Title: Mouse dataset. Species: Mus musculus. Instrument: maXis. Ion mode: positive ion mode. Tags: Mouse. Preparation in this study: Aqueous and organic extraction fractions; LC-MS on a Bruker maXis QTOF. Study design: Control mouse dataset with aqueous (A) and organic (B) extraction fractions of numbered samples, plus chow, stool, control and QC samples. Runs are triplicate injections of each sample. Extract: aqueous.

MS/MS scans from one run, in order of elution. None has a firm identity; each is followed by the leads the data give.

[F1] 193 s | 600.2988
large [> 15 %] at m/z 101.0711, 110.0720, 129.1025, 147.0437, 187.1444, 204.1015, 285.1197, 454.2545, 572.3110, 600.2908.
By mass alone: 101.0711 C4H9N2O+.

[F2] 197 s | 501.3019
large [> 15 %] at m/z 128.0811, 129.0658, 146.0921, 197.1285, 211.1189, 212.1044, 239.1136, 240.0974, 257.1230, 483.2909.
Likely formula C22H40N6O7 ([M+H]+, ion C22H41N6O7+). Class: Polypeptides.
Peak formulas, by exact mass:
- m/z 483.2909 C22H39N6O6+ (H2O lost)
- m/z 257.1230 C10H17N4O4+
- m/z 240.0974 C10H14N3O4+
- m/z 211.1189 C9H15N4O2+
- m/z 197.1285 C10H17N2O2+
- m/z 146.0921 C5H12N3O2+
- m/z 129.0658 C5H9N2O2+
- m/z 128.0811 C5H10N3O+

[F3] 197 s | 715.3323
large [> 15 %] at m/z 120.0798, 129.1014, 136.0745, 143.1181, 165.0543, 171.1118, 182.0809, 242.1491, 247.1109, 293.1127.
By mass alone: 143.1181 C7H15N2O+.

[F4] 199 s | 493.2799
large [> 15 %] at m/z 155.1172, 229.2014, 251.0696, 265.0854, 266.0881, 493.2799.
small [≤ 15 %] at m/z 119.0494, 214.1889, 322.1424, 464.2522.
Tentatively O=C1C2c3cc(ccc3OC2c2ccc(O)cc2)C2CC(O)=NCCCN1CCCCNCCCN2 or a related isomer (C28H36N4O4, [M+H]+).
Structure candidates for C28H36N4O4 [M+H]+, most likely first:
- O=C1C2c3cc(ccc3OC2c2ccc(O)cc2)C2CC(O)=NCCCN1CCCCNCCCN2: 35%
- O=C1CC2NCCCNCCCCN(CCCN1)C(=O)C=Cc1ccc(O)c(c1)Oc1ccc2cc1: 12%
- O=C1CC2NCCCNCCCCN(CCCN1)C(=O)C1c3c(cccc32)OC1c1ccc(O)cc1: 11%
- O=C1CC2NCCCCNCCCN(CCCN1)C(=O)C1c3cc2ccc3OC1c1ccc(O)cc1: 6%
- none of these: 36%
Peak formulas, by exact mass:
- m/z 493.2799 C28H37N4O4+ (precursor)
- m/z 464.2522 C27H34N3O4+ (CH3N lost)
- m/z 322.1424 C20H20NO3+ (C8H17N3O lost)
- m/z 265.0854 C17H13O3+
- m/z 251.0696 C16H11O3+
- m/z 229.2014 C11H25N4O+
- m/z 155.1172 C8H15N2O+
- m/z 119.0494 C8H7O+

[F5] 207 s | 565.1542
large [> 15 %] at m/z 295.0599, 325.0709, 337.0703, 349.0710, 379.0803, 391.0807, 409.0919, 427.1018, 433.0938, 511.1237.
Mass differences fit 3 H2O to 511.1237. Tentative formulas, best first: C27H25N4O10+ (score 0.11, explains 95%).

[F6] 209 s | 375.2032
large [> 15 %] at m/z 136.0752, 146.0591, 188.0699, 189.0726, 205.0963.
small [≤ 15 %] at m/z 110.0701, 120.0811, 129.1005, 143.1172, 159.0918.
Likely formula C19H26N4O4 ([M+H]+, ion C19H27N4O4+).
Structure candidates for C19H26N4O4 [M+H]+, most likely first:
- CC(C)CC(NC(=O)CN)C(=O)NC(Cc1c[nH]c2ccccc12)C(=O)O: 7%
- CCC(C)C(NC(=O)CN)C(=O)NC(Cc1c[nH]c2ccccc12)C(=O)O: 4%
- none of these: 89%
Peak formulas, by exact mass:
- m/z 205.0963 C11H13N2O2+ (C8H14N2O2 lost)
- m/z 188.0699 C11H10NO2+ (C8H17N3O2 lost)
- m/z 159.0918 C10H11N2+
- m/z 146.0591 C9H8NO+
- m/z 143.1172 C7H15N2O+
- m/z 136.0752 C8H10NO+
- m/z 110.0701 C5H8N3+

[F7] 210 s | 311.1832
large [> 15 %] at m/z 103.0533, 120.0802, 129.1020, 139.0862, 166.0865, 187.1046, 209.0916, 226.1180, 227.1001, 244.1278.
By mass alone: 103.0533 C8H7+.

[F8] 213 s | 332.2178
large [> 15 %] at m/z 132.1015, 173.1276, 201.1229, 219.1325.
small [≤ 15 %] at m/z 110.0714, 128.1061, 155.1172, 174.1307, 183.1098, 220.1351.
The ion is C15H30N3O5+. A better scan would help confirm this.
Structure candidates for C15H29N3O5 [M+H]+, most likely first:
- Ser-Leu-Leu, CC(C)CC(NC(=O)C(CC(C)C)NC(=O)C(N)CO)C(=O)O: 13%
- Ser-Ile-Ile, CCC(C)C(NC(=O)C(NC(=O)C(N)CO)C(C)CC)C(=O)O: 9%
- Thr-Val-Leu, CC(C)CC(NC(=O)C(NC(=O)C(N)C(C)O)C(C)C)C(=O)O: 9%
- Ser-Ile-Leu, CCC(C)C(NC(=O)C(N)CO)C(=O)NC(CC(C)C)C(=O)O: 5%
- Ser-Leu-Ile, CCC(C)C(NC(=O)C(CC(C)C)NC(=O)C(N)CO)C(=O)O: 5%
- none of these: 59%
Peak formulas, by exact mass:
- m/z 219.1325 C9H19N2O4+ (C6H11NO lost)
- m/z 201.1229 C9H17N2O3+ (C6H13NO2 lost)
- m/z 173.1276 C8H17N2O2+ (C7H13NO3 lost)
- m/z 155.1172 C8H15N2O+ (C7H15NO4 lost)
- m/z 132.1015 C6H14NO2+
- m/z 128.1061 C7H14NO+
- m/z 110.0714 C5H8N3+

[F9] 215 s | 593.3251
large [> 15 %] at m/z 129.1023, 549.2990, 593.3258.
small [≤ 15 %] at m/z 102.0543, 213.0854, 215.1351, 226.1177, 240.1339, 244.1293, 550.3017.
By mass alone: 102.0543 C4H8NO2+.

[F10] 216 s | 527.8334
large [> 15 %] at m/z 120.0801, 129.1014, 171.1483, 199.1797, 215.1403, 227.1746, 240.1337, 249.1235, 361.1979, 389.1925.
Unknown.

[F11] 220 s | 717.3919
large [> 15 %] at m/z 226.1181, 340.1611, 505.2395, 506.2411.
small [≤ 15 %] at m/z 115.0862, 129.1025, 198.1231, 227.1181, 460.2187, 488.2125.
By mass alone: 115.0862 C5H11N2O+.

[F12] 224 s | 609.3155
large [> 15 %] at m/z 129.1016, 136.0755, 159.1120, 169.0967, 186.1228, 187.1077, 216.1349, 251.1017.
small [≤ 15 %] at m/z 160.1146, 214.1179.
Unknown.

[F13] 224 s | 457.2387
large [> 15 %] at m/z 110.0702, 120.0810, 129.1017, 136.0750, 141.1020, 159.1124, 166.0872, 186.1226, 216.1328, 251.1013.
Unknown.

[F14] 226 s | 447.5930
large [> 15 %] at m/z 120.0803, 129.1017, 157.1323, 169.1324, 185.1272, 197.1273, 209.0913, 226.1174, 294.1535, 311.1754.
No confident match or formula.

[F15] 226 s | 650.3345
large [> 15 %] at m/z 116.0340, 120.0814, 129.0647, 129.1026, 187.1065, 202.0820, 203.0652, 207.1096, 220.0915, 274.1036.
By mass alone: 116.0340 C4H6NO3+.

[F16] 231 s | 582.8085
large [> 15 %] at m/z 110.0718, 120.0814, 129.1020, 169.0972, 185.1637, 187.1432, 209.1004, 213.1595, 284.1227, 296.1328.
No annotation.

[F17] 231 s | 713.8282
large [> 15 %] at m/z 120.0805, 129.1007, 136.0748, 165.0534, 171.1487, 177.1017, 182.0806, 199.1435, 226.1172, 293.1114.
No confident match or formula.

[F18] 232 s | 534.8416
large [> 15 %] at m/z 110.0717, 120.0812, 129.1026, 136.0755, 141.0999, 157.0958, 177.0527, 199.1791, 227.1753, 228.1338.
Not annotated.

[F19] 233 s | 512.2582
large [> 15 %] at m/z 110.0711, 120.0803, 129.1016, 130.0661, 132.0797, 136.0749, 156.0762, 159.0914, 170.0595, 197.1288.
By mass alone: 159.0914 C10H11N2+, 156.0762 C6H10N3O2+.

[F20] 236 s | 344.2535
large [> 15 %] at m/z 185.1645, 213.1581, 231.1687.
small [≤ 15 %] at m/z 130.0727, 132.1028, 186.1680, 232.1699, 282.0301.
Likely formula C17H33N3O4 ([M+H]+, ion C17H34N3O4+).
Structure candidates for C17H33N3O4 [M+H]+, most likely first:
- Leu-Val-Ile, CCC(C)C(NC(=O)C(NC(=O)C(N)CC(C)C)C(C)C)C(=O)O: 6%
- Leu-Val-Leu, CC(C)CC(N)C(=O)NC(C(=O)NC(CC(C)C)C(=O)O)C(C)C: 5%
- Ile-Val-Leu, CCC(C)C(N)C(=O)NC(C(=O)NC(CC(C)C)C(=O)O)C(C)C: 4%
- Ile-Val-Ile, CCC(C)C(N)C(=O)NC(C(=O)NC(C(=O)O)C(C)CC)C(C)C: 4%
- none of these: 81%
Peak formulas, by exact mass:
- m/z 231.1687 C11H23N2O3+ (C6H11NO lost)
- m/z 213.1581 C11H21N2O2+ (C6H13NO2 lost)
- m/z 185.1645 C10H21N2O+ (C7H13NO3 lost)
- m/z 132.1028 C6H14NO2+

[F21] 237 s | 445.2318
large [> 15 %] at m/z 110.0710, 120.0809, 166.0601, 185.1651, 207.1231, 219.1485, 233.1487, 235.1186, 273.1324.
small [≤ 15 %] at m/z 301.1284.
Unknown.

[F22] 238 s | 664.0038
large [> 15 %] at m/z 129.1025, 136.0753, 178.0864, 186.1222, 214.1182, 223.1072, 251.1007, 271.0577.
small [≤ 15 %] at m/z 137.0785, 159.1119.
Unknown.

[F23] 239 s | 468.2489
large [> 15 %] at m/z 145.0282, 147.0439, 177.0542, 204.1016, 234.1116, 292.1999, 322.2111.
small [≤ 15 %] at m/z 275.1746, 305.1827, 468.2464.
Tentatively COc1cc(C=CC(=O)NCCCCNCCCNC(=O)C=Cc2ccc(O)cc2)ccc1O or a related isomer (C26H33N3O5, [M+H]+).
Structure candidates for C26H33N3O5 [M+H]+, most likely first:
- COc1cc(C=CC(=O)NCCCCNCCCNC(=O)C=Cc2ccc(O)cc2)ccc1O: 4%
- COc1cc(C=CC(=O)NCCCN(CCCCN)C(=O)C=Cc2ccc(O)cc2)ccc1O: 4%
- COc1cc(C=CC(=O)NCCCNCCCCNC(=O)C=Cc2ccc(O)cc2)ccc1O: 3%
- COc1cc(C=CC(=O)N(CCCCN)CCCNC(=O)C=Cc2ccc(O)cc2)ccc1O: 3%
- none of these: 86%
Peak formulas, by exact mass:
- m/z 468.2464 C26H34N3O5+ (precursor)
- m/z 322.2111 C17H28N3O3+ (C9H6O2 lost)
- m/z 292.1999 C16H26N3O2+ (C10H8O3 lost)
- m/z 275.1746 C16H23N2O2+ (C10H11NO3 lost)
- m/z 234.1116 C13H16NO3+
- m/z 204.1016 C12H14NO2+
- m/z 177.0542 C10H9O3+
- m/z 147.0439 C9H7O2+
- m/z 145.0282 C9H5O2+

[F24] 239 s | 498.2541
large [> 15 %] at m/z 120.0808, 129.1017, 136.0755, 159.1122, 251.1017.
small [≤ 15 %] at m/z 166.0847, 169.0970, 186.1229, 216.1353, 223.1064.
No annotation.

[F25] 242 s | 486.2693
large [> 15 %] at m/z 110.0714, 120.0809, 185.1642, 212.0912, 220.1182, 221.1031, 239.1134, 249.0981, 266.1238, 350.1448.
Unknown.

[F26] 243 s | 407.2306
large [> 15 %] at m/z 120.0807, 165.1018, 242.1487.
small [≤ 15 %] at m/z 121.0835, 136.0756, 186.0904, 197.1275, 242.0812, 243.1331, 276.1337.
Tentatively Phe-Gln-Leu, CC(C)CC(NC(=O)C(CCC(N)=O)NC(=O)C(N)Cc1ccccc1)C(=O)O or a related isomer (C20H30N4O5, [M+H]+). Class: Polypeptides.
Structure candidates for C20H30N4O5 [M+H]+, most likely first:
- Phe-Gln-Leu, CC(C)CC(NC(=O)C(CCC(N)=O)NC(=O)C(N)Cc1ccccc1)C(=O)O: 15%
- Phe-Gln-Ile, CCC(C)C(NC(=O)C(CCC(N)=O)NC(=O)C(N)Cc1ccccc1)C(=O)O: 8%
- none of these: 77%
Peak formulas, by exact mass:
- m/z 276.1337 C14H18N3O3+ (C6H13NO2 lost)
- m/z 243.1331 C11H19N2O4+ (C9H12N2O lost)
- m/z 242.1487 C11H20N3O3+ (C9H11NO2 lost)
- m/z 197.1275 C10H17N2O2+
- m/z 186.0904 C12H12NO+
- m/z 165.1018 C9H13N2O+
- m/z 136.0756 C8H10NO+

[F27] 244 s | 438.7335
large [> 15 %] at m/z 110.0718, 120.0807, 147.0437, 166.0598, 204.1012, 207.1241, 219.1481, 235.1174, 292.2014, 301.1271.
Unknown.

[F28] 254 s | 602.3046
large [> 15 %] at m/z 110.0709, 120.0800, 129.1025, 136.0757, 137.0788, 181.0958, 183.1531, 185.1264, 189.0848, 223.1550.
Not annotated.

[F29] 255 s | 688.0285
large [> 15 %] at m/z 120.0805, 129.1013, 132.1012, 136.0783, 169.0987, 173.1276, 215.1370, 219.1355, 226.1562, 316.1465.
Unknown.

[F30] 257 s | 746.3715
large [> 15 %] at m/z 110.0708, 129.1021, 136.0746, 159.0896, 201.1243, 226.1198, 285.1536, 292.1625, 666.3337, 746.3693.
No confident match or formula.

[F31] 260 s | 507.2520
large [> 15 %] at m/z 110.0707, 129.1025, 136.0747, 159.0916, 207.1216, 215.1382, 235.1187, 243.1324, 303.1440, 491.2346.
By mass alone: 159.0916 C10H11N2+, 110.0707 C5H8N3+.

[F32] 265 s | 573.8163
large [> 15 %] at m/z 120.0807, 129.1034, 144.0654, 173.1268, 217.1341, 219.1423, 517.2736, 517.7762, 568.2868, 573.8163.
By mass alone: 144.0654 C6H10NO3+.

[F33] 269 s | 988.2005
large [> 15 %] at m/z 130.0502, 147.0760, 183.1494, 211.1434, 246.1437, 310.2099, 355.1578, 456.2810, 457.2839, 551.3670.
By mass alone: 147.0760 C5H11N2O3+, 130.0502 C5H8NO3+.

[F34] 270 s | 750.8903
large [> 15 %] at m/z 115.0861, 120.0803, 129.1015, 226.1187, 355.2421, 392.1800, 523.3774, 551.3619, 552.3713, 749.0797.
By mass alone: 115.0861 C5H11N2O+.
